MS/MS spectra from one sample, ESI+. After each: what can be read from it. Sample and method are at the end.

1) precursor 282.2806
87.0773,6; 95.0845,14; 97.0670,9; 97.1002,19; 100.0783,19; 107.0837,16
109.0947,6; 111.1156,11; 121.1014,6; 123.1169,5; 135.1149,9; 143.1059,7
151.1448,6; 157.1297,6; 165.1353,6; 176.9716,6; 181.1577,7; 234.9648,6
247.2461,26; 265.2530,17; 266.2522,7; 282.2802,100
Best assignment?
Best ion formula, uncertain: C18H36NO+. RT 426 s.

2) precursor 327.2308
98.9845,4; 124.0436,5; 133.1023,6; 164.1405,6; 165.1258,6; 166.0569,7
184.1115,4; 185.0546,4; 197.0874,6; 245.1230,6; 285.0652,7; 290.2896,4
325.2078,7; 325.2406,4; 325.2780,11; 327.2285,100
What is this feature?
Best ion formula, uncertain: C20H32NaO2+. This scan alone may not settle the call. RT 426 s.

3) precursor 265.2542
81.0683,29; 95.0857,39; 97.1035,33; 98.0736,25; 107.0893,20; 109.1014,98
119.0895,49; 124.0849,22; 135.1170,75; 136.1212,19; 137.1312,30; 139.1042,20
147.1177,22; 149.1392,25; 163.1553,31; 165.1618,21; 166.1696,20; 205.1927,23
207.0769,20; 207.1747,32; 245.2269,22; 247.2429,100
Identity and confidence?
Formula candidates: C18H33O+ (43% of fragment height). Mass differences fit H2O to 247.2429. Low-mass fragments fit 135.1170 C10H15+, 109.1014 C8H13+, 95.0857 C7H11+. RT 431 s.

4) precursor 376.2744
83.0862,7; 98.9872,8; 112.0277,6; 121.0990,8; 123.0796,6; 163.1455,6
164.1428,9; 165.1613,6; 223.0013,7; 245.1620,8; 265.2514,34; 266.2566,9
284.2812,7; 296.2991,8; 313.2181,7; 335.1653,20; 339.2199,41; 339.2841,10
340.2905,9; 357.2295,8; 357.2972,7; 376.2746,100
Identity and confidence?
Low-mass fragments fit 83.0862 C6H11+. RT 431 s.

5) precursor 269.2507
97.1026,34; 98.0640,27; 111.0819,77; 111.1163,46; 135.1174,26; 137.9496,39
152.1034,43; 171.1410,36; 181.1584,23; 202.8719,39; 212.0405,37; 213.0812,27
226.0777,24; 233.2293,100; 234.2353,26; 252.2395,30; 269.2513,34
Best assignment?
Mass differences fit 2 H2O to 233.2293. Low-mass fragments fit 111.0819 C7H11O+, 97.1026 C7H13+. RT 437 s.

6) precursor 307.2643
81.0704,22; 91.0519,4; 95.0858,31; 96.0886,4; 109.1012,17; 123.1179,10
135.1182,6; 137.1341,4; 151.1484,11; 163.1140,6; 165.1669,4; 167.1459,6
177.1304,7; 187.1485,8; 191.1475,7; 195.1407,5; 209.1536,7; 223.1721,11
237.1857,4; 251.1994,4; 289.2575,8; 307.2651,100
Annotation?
Ion C20H35O2+, likely [M+H]+ of C20H34O2; structure open. Confidence 0.78. RT 440 s.

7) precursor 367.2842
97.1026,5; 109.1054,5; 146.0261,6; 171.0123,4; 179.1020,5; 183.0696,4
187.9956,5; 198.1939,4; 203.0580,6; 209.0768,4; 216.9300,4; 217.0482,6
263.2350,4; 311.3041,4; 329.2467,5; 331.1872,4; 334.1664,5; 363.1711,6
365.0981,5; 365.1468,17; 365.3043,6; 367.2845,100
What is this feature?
Best ion formula, uncertain: C20H40NaO4+. Another ion of the same compound would help confirm this. RT 441 s.

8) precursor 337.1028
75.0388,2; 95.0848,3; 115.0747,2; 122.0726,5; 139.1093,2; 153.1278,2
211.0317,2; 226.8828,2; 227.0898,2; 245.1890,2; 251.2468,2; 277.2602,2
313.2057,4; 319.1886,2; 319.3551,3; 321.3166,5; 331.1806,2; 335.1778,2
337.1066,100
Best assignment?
Best ion formula, uncertain: C18H18NaO5+. Another ion of the same compound would help confirm this. RT 446 s.

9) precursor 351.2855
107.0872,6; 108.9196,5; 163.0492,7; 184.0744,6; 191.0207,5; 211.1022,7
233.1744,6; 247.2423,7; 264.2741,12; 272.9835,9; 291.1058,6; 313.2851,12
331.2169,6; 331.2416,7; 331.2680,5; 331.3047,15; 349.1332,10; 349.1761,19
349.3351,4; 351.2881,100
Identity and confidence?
Best ion formula, uncertain: C20H40NaO3+. Another ion of the same compound would help confirm this. RT 449 s.

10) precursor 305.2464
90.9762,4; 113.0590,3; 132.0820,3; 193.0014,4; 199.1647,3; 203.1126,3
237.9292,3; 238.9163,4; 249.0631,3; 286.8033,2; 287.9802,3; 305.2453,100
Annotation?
Best ion formula, uncertain: C20H33O2+. This scan alone may not settle the call. RT 454 s.

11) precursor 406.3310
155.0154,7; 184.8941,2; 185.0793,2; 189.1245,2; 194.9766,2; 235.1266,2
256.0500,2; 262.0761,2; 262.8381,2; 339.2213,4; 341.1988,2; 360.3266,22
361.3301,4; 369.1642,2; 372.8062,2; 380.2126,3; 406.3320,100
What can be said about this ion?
Best ion formula, uncertain: C25H44NO3+. Confidence 0.76. RT 455 s.

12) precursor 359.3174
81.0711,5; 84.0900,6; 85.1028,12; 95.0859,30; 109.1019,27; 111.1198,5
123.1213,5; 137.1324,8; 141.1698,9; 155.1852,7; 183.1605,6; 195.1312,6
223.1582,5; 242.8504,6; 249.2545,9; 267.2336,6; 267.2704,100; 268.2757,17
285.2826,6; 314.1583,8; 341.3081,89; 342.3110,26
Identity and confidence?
Peaks explained: 341.3081 C21H41O3+, 267.2704 C18H35O+. Likely the lipid MG 18:0 (C21H42O4, [M+H]+). Confidence 0.74. RT 460 s.

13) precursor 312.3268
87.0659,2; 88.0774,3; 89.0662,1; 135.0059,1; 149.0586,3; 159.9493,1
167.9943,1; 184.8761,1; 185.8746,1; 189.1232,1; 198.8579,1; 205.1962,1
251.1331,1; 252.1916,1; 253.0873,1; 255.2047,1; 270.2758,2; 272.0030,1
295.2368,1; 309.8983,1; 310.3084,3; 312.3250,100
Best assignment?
Best ion formula, uncertain: C20H42NO+. RT 475 s.

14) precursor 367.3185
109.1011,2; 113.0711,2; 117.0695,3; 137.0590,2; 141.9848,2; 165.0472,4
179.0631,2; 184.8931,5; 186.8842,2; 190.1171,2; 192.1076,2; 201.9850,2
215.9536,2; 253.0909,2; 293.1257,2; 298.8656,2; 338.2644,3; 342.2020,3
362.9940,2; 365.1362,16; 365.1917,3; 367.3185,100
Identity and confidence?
Best ion formula, uncertain: C21H44NaO3+. This scan alone may not settle the call. RT 483 s.

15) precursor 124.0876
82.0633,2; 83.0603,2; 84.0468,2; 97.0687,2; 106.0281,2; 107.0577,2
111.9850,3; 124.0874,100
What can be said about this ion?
Best ion formula, uncertain: C6H10N3+. RT 484 s.

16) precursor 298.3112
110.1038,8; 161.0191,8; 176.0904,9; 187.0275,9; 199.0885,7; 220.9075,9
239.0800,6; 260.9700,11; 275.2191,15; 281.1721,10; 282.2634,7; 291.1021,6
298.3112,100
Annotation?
Best ion formula, uncertain: C19H40NO+. RT 485 s.

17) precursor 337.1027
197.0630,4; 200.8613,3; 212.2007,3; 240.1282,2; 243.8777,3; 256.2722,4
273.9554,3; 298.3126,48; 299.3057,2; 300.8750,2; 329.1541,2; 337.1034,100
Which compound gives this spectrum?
Best ion formula, uncertain: C18H18NaO5+. This scan alone may not settle the call. RT 487 s.

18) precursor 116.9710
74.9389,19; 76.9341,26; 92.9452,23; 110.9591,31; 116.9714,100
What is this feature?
Reads as inorganic or metal-containing ion. Confidence 0.80. RT 501 s.

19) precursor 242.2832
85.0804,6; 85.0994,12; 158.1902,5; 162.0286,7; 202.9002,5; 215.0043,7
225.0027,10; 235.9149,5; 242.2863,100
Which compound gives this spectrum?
Best ion formula, uncertain: C16H36N+. This scan alone may not settle the call. RT 503 s.

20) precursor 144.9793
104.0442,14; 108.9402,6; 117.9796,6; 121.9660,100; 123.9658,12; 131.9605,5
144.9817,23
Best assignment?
Reads as inorganic or metal-containing ion. This scan alone may not settle the call. Confidence 0.64. RT 504 s.

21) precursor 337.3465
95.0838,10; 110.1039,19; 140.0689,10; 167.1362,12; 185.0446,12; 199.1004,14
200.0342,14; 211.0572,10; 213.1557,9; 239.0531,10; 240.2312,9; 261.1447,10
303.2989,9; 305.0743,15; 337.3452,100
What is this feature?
Best ion formula, uncertain: C23H45O+. Another ion of the same compound would help confirm this. RT 511 s.

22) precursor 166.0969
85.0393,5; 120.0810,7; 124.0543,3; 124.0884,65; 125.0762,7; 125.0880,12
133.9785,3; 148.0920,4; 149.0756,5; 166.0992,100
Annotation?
Best ion formula, uncertain: C8H12N3O+. This scan alone may not settle the call. RT 511 s.

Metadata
Organism or sample type: Homo sapiens
MS platform: impact
Preparation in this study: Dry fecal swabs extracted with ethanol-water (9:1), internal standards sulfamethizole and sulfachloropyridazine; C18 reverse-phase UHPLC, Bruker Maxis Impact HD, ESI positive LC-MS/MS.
Time: day 2
Extract: ethanol-water (9:1)
Clinical group: healthy
Method: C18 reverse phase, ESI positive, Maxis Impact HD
Material: feces
Dataset: Malawi Legume Study
